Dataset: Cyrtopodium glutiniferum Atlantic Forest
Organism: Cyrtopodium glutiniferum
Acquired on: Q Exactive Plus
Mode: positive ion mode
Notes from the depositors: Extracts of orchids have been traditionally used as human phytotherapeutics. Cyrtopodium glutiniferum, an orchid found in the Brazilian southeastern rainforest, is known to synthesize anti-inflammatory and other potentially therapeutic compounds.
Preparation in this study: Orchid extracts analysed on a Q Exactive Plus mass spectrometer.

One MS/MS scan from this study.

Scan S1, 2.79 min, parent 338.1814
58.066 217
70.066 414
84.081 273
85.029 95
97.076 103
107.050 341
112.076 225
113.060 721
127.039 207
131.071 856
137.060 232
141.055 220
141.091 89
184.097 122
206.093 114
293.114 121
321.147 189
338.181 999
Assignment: Ion formula probably C14H28NO8+. (p = 0.65).
Annotated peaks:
  m/z 338.181 precursor
  m/z 184.097 C9H14NO3+
  m/z 141.091 C8H13O2+
  m/z 141.055 C7H9O3+
  m/z 137.060 C8H9O2+
  m/z 131.071 C6H11O3+
  m/z 127.039 C6H7O3+
  m/z 113.060 C6H9O2+
  m/z 107.050 C7H7O+
  m/z 85.029 C4H5O2+
